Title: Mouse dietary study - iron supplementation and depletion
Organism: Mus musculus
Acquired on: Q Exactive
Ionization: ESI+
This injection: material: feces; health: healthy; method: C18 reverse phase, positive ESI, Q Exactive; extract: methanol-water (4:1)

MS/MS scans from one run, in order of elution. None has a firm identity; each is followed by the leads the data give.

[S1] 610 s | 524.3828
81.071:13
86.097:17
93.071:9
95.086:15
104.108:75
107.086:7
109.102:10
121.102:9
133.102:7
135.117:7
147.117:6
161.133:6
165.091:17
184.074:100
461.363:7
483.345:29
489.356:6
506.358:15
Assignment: Low-mass fragments fit 161.133 C12H17+, 147.117 C11H15+, 135.117 C10H15+, 133.102 C10H13+, 121.102 C9H13+, 109.102 C8H13+, 107.086 C8H11+, 104.108 C5H14NO+, 95.086 C7H11+, 93.071 C7H9+, 86.097 C5H12N+, 81.071 C6H9+. Commonly read as 104.108 (choline), though other structures fit.

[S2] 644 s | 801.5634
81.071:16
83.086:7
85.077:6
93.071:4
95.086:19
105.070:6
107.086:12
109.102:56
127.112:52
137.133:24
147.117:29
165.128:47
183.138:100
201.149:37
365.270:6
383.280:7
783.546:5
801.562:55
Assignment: Low-mass fragments fit 147.117 C11H15+, 137.133 C10H17+, 127.112 C8H15O+, 109.102 C8H13+, 107.086 C8H11+, 105.070 C8H9+, 95.086 C7H11+, 85.077 C4H9N2+, 83.086 C6H11+, 81.071 C6H9+.

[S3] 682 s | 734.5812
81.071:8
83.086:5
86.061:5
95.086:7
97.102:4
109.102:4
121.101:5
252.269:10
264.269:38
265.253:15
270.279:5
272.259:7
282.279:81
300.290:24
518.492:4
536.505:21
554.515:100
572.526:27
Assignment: C40H80NO10+; most likely C40H79NO10 as [M+H]+. No structure assigned. This scan alone may not settle the call.
Assigned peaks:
  81.071 C6H9+
  83.086 C6H11+
  86.061 C4H8NO+
  95.086 C7H11+
  97.102 C7H13+
  109.102 C8H13+
  121.101 C9H13+
  252.269 C17H34N+
  264.269 C18H34N+
  265.253 C18H33O+
  270.279 C17H36NO+
  272.259 C16H34NO2+
  282.279 C18H36NO+
  300.290 C18H38NO2+
  536.505 C34H66NO3+
  554.515 C34H68NO4+
  572.526 C34H70NO5+

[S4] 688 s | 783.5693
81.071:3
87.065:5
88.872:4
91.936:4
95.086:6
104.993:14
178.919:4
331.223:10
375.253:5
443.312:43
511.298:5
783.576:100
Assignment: Low-mass fragments fit 95.086 C7H11+, 81.071 C6H9+.

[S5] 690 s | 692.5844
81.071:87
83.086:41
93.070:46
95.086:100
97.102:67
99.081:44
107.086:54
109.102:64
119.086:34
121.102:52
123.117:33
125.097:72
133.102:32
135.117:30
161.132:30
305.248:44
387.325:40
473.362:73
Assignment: Formula candidates: C42H78NO6+ (90% of fragment height). If right, neutral C42H74O6, [M+NH4]+. If C42H78NO6+: fragment formulas: 387.325 C26H43O2+, 305.248 C20H33O2+, 161.132 C12H17+, 135.117 C10H15+, 133.102 C10H13+, 125.097 C8H13O+, 123.117 C9H15+, 121.102 C9H13+, 119.086 C9H11+, 109.102 C8H13+, 107.086 C8H11+, 99.081 C6H11O+, 97.102 C7H13+, 95.086 C7H11+, 93.070 C7H9+, 83.086 C6H11+, 81.071 C6H9+.

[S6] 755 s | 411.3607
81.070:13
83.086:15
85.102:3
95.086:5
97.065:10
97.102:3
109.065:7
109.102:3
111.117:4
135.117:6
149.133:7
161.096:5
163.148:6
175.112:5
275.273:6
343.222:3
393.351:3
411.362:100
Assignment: C29H47O+; most likely C29H46O as [M+H]+. No structure assigned.
Chance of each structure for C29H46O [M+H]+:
  Stigmasta-4,6-dien-3-one, CCC(CCC(C)C1CCC2C3C=CC4=CC(=O)CCC4(C)C3CCC12C)C(C)C 40%
  Stigmasta-3,5-dien-7-one, CCC(CCC(C)C1CCC2C3C(=O)C=C4C=CCCC4(C)C3CCC12C)C(C)C 6%
  CCC(CCC(C)C1CCC2C3CC(=O)C4=CC=CCC4(C)C3CCC12C)C(C)C 4%
  none of these 50%
Assigned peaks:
  81.070 C6H9+
  83.086 C6H11+
  85.102 C6H13+
  95.086 C7H11+
  97.065 C6H9O+
  97.102 C7H13+
  109.065 C7H9O+
  109.102 C8H13+
  111.117 C8H15+
  135.117 C10H15+
  149.133 C11H17+
  161.096 C11H13O+
  163.148 C12H19+
  175.112 C12H15O+
  393.351 C29H45+ loss of H2O
  411.362 precursor
